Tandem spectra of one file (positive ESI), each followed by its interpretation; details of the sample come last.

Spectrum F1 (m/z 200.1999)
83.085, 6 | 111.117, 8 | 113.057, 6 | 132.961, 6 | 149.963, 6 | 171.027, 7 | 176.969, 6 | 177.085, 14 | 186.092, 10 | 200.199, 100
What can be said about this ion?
Low-mass fragments fit 111.117 C8H15+, 83.085 C6H11+. No formula scored well. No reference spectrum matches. Retention time: 249 s.

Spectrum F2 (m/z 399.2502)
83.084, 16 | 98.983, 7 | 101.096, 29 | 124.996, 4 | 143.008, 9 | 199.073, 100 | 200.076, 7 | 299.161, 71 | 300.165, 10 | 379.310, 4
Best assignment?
[M+H]+ of C18H39O7P; best candidate, uncertain: Tri(butoxyethyl)phosphate, CCCCOCCOP(=O)(OCCOCCCC)OCCOCCCC. Class: Organic phosphoric acids and derivatives. A better scan would help confirm this. Retention time: 256 s.
Structure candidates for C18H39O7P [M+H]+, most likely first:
Tri(butoxyethyl)phosphate, CCCCOCCOP(=O)(OCCOCCCC)OCCOCCCC 0.58
not listed 0.42
Fragment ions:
98.983 = H4O4P+
101.096 = C6H13O+
199.073 = C6H16O5P+
299.161 = C12H28O6P+ (C6H12O lost)

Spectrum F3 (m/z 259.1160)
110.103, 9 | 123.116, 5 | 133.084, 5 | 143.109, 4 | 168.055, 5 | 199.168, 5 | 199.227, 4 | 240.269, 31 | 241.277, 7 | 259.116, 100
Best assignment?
Low-mass fragments fit 123.116 C9H15+. No formula scored well. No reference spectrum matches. Retention time: 248 s.

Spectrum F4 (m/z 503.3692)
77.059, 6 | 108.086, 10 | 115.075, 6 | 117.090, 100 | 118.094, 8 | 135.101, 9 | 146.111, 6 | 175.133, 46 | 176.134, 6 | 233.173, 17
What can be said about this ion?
Low-mass fragments fit 135.101 C6H15O3+, 77.059 C3H9O2+. No formula scored well. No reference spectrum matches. Retention time: 268 s.

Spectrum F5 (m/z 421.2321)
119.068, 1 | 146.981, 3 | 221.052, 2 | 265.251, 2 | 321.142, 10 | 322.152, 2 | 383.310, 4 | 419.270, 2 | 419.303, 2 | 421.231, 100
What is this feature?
[M+Na]+ of C18H39O7P; best candidate, uncertain: Tri(butoxyethyl)phosphate, CCCCOCCOP(=O)(OCCOCCCC)OCCOCCCC. Class: Organic phosphoric acids and derivatives. Retention time: 257 s.
Structure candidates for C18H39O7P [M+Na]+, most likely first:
Tri(butoxyethyl)phosphate, CCCCOCCOP(=O)(OCCOCCCC)OCCOCCCC 0.67
tris(5-methoxypentyl) phosphate, COCCCCCOP(=O)(OCCCCCOC)OCCCCCOC 0.03
not listed 0.30
Fragment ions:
146.981 = C2H5NaO4P+
265.251 = C16H34NaO+ (C2H5O6P lost)
321.142 = C12H27NaO6P+ (C6H12O lost)
421.231 = precursor

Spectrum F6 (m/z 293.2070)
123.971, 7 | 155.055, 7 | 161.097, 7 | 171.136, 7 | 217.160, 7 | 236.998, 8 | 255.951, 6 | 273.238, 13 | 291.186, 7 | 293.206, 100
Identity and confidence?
Ion formula probably C16H30NaO3+. This ion alone may not settle the call. Retention time: 264 s.

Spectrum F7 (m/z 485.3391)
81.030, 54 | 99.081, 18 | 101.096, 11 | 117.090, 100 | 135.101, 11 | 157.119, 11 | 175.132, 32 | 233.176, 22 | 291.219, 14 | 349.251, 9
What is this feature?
Low-mass fragments fit 135.101 C6H15O3+, 99.081 C6H11O+. No formula scored well. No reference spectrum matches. Retention time: 258 s.

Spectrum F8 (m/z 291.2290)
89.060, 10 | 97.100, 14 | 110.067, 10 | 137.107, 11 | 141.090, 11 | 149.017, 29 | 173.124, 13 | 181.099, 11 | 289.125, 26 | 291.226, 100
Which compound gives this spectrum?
Low-mass fragments fit 97.100 C7H13+, 89.060 C4H9O2+. No formula scored well. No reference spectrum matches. Retention time: 273 s.

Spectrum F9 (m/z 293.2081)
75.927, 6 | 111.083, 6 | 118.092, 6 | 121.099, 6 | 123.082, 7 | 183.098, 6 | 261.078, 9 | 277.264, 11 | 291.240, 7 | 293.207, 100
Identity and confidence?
The ion is C16H30NaO3+. This ion alone may not settle the call. Retention time: 263 s.

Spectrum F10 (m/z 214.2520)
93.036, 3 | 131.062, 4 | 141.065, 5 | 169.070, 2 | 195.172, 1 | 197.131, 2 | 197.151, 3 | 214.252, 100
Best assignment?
Ion formula probably C14H32N+. Retention time: 275 s.

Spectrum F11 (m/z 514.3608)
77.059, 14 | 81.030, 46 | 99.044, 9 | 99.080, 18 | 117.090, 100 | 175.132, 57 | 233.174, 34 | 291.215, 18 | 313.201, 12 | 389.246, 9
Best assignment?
Low-mass fragments fit 77.059 C3H9O2+. No formula scored well. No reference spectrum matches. Retention time: 269 s.

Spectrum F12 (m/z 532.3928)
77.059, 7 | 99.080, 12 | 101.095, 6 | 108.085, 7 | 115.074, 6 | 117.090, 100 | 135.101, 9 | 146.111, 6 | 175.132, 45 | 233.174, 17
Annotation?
Low-mass fragments fit 135.101 C6H15O3+, 77.059 C3H9O2+. No formula scored well. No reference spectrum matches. Retention time: 278 s.

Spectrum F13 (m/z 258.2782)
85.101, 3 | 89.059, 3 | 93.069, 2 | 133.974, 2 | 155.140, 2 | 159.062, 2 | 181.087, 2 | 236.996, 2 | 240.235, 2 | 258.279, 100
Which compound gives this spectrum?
The ion is C16H36NO+. A better scan would help confirm this. Retention time: 270 s.

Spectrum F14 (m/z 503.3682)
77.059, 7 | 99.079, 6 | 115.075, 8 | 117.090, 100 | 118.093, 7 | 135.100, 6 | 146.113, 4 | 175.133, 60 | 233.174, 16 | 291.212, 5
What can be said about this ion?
Low-mass fragments fit 135.100 C6H15O3+, 77.059 C3H9O2+. No formula scored well. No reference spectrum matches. Retention time: 266 s.

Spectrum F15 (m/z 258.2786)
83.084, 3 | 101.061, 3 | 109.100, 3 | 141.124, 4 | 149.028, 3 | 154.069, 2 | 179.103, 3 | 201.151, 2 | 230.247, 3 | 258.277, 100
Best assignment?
The ion is C16H36NO+. A better scan would help confirm this. Retention time: 271 s.

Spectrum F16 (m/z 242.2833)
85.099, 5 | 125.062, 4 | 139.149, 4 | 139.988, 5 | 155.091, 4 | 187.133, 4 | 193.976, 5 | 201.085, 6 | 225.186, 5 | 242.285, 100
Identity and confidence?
The ion is C16H36N+. A better scan would help confirm this. Retention time: 253 s.

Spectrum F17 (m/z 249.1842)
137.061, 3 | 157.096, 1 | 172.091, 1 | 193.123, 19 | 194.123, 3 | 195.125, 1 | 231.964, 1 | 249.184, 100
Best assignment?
[M+H]+ of C16H24O2; best candidate, uncertain: 3',5'-Bis(tert-butyl)-4'-hydroxyacetophenone, CC(=O)c1cc(C(C)(C)C)c(O)c(C(C)(C)C)c1. A better scan would help confirm this. Retention time: 273 s.
Structure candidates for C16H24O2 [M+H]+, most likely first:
3',5'-Bis(tert-butyl)-4'-hydroxyacetophenone, CC(=O)c1cc(C(C)(C)C)c(O)c(C(C)(C)C)c1 0.62
not listed 0.38
Fragment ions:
193.123 = C12H17O2+ (C4H8 lost)
249.184 = precursor

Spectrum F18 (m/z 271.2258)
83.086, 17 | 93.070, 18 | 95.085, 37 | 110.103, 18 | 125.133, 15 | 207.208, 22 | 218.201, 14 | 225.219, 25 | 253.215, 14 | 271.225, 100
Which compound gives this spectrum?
Ion formula probably C16H31O3+. Retention time: 263 s.

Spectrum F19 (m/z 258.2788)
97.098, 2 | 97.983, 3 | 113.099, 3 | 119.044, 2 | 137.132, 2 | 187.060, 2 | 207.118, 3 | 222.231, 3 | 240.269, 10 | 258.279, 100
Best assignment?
[M+H]+ of C16H35NO; probably 1-aminohexadecan-2-ol, CCCCCCCCCCCCCCC(O)CN or a near isomer. Retention time: 270 s.

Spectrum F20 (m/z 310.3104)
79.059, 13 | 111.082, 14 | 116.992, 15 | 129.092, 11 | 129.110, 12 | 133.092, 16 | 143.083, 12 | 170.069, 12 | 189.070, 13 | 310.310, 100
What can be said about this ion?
Ion formula probably C20H40NO+. Retention time: 275 s.

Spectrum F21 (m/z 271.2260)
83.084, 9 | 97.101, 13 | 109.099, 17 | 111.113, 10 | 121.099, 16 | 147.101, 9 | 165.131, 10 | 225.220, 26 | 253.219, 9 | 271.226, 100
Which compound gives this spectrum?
The ion is C16H31O3+. Retention time: 262 s.

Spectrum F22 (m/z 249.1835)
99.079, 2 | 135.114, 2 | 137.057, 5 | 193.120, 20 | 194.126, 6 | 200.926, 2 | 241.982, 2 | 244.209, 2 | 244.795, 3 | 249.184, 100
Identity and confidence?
The ion is C16H25O2+. A better scan would help confirm this. Retention time: 272 s.

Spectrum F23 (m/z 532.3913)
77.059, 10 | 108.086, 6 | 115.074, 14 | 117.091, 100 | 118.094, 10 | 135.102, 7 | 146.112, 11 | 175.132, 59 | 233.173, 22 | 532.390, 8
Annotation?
Low-mass fragments fit 135.102 C6H15O3+, 77.059 C3H9O2+. No formula scored well. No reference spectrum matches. Retention time: 278 s.

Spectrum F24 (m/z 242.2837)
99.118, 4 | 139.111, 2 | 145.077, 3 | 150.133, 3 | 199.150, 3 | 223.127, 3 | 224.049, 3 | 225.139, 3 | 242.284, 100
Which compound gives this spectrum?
The ion is C16H36N+. Retention time: 255 s.

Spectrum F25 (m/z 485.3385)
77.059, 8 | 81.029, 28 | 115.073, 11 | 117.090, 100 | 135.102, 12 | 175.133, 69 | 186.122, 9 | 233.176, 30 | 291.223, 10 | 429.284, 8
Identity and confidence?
Low-mass fragments fit 135.102 C6H15O3+, 77.059 C3H9O2+. No formula scored well. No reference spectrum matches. Retention time: 257 s.

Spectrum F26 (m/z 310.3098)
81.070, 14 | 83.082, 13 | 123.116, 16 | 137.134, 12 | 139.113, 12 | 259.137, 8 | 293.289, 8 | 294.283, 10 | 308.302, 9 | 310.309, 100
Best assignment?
Ion formula probably C20H40NO+. Retention time: 276 s.

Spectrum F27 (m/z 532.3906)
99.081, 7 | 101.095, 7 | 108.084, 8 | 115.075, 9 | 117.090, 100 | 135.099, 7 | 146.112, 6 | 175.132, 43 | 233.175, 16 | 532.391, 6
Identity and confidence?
Low-mass fragments fit 99.081 C6H11O+. No formula scored well. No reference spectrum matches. Retention time: 279 s.

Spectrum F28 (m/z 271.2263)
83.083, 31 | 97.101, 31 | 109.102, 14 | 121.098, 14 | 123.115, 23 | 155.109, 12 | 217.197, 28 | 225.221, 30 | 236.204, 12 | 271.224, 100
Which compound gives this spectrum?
Losses from the precursor: CH2O2 to 225.221. Low-mass fragments fit 109.102 C8H13+, 97.101 C7H13+. No formula scored well. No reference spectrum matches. Retention time: 262 s.

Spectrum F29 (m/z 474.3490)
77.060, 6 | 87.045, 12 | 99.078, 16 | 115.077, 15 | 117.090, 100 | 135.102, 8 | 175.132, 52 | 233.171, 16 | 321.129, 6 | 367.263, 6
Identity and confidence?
Low-mass fragments fit 135.102 C6H15O3+, 87.045 C4H7O2+, 77.060 C3H9O2+. No formula scored well. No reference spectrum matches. Retention time: 257 s.

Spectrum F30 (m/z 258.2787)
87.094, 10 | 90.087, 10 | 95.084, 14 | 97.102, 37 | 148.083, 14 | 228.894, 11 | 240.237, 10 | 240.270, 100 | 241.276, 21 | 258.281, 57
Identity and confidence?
The ion is C16H36NO+. Retention time: 259 s.

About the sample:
MS platform: maXis
Run type: blank
Dataset: AMG 500 09202016
